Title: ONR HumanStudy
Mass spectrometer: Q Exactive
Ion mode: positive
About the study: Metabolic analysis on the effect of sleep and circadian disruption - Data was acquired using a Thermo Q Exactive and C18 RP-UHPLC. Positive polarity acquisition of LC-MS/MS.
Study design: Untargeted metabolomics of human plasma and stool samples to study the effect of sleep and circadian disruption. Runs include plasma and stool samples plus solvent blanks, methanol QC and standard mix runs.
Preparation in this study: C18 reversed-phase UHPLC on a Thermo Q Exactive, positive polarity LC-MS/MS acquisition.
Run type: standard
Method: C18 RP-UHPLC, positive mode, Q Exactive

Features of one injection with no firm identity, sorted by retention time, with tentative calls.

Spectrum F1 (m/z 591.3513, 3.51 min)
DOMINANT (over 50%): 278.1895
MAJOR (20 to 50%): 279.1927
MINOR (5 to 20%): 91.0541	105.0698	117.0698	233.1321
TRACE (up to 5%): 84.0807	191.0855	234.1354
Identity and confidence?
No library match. No confident formula.

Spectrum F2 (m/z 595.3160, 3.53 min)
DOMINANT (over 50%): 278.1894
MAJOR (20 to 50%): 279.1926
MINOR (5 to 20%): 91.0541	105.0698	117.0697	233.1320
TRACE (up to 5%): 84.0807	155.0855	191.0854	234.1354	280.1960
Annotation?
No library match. No confident formula.

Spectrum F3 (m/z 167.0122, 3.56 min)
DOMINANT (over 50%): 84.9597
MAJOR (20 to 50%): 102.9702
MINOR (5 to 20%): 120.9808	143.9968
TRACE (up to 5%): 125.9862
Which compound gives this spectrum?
Reads as inorganic or metal-containing ion.

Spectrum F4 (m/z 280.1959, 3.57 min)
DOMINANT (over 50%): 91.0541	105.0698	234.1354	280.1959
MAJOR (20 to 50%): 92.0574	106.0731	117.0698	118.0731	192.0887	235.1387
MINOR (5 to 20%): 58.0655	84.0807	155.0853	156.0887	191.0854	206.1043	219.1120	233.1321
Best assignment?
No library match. No confident formula.

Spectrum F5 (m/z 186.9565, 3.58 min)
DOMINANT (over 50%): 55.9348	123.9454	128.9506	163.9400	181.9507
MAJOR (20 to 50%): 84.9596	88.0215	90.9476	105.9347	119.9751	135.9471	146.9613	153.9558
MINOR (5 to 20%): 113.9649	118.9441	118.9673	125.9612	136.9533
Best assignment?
Reads as inorganic or metal-containing ion.

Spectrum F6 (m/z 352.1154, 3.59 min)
DOMINANT (over 50%): 352.1150 [C18H19NNaO5+ precursor]
MINOR (5 to 20%): 334.1040 [C18H17NNaO4+ (loss of H2O)]
TRACE (up to 5%): 184.0760 [C12H10NO+ (loss of C6H9NaO4)]	230.1435	324.0877	335.1083
What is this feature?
Likely formula C18H19NO5 ([M+Na]+, ion C18H19NNaO5+).

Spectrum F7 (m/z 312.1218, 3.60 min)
DOMINANT (over 50%): 312.1214 [C18H18NO4+ precursor]
MAJOR (20 to 50%): 284.0909 [C16H14NO4+ (loss of C2H4)]
MINOR (5 to 20%): 108.0446 [C6H6NO+]	156.0129	156.0785	212.0714 [C13H10NO2+ (loss of C5H8O2)]	240.1041	248.9032	266.0837	266.9136	285.0976
TRACE (up to 5%): 71.0861 [C5H11+]	73.0290 [C3H5O2+]	132.8282	242.1719	249.0802	278.1446
What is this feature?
Likely formula C18H17NO4 ([M+H]+, ion C18H18NO4+). This scan alone may not settle the call.

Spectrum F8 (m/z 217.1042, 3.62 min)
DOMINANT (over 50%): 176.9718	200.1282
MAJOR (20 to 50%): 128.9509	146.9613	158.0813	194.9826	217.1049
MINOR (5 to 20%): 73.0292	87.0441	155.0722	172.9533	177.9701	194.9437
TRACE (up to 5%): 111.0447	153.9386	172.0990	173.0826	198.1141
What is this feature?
Reads as inorganic or metal-containing ion. This scan alone may not settle the call.

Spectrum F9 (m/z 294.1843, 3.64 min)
DOMINANT (over 50%): 91.0541 [C7H7+ benzyl/tropylium]	233.1322 [C18H17+ from *CCC=C1c2ccccc2CCc2ccccc21]
MAJOR (20 to 50%): 105.0698 [C8H9+ (loss of C12H15NO)]	117.0698 [C9H9+ (loss of C11H15NO)]	234.1355	294.1842 [C20H24NO+ precursor]
MINOR (5 to 20%): 58.0656 [C3H8N+ dimethyliminium]	92.0574	155.0854 [C12H11+ (loss of C8H13NO)]	191.0855 [C15H11+ (loss of C5H13NO)]	205.1041	218.1081	226.9540	233.1103	254.9484
TRACE (up to 5%): 129.0714	179.0869	244.9677
What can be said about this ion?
Likely Amitriptylinoxide, C[N+](C)([O-])CCC=C1c2ccccc2CCc2ccccc21 (C20H23NO, [M+H]+). Likely class: Dibenzocycloheptenes.
Ranked candidates for C20H23NO [M+H]+: Amitriptylinoxide, C[N+](C)([O-])CCC=C1c2ccccc2CCc2ccccc21: 83%; something else: 17%

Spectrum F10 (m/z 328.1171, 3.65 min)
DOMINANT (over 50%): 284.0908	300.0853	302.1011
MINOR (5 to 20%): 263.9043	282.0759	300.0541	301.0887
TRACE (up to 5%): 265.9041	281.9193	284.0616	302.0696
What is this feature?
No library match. Ranked ion formulas (unconfirmed): C18H18NO5+ 0.91. If right, neutral C18H17NO5, [M+H]+. Assuming C18H18NO5+: fragment formulas: 302.1011 C16H16NO5+, 300.0853 C16H14NO5+, 284.0908 C16H14NO4+, 282.0759 C16H12NO4+. Precursor loses C2H4 to 300.0853.

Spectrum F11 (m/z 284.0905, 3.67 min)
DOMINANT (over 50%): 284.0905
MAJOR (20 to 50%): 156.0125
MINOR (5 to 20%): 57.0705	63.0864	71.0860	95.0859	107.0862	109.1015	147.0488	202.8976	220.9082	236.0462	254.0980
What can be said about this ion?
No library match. No confident formula.

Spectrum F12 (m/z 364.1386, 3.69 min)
DOMINANT (over 50%): 218.1173 [C13H16NO2+ (loss of C5H6O5)]
MAJOR (20 to 50%): 346.1273 [C18H20NO6+ (loss of H2O)]
MINOR (5 to 20%): 217.1127	219.1240 [C13H17NO2+•]	318.1369
TRACE (up to 5%): 57.0705	59.0859	184.0766	190.1246	206.9305	216.1051	246.1514	299.0395
Annotation?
Likely formula C18H21NO7 ([M+H]+, ion C18H22NO7+).

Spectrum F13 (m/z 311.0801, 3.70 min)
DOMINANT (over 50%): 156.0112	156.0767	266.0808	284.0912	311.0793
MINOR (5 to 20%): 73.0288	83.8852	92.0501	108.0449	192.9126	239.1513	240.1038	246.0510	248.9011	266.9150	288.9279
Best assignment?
Tentatively Sulfadimethoxine, COc1cc(NS(=O)(=O)c2ccc(N)cc2)nc(OC)n1 (C12H14N4O4S, [M+H]+).

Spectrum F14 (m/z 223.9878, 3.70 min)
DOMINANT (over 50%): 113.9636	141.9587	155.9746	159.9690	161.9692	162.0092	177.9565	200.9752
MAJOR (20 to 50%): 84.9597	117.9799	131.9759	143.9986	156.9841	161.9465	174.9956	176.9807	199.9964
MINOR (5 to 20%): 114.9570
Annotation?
Reads as inorganic or metal-containing ion.

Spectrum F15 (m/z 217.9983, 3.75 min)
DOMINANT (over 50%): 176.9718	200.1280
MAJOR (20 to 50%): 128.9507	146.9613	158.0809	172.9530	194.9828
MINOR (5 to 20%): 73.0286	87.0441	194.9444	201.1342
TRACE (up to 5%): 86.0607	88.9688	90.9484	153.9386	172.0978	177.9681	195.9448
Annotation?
Reads as inorganic or metal-containing ion.
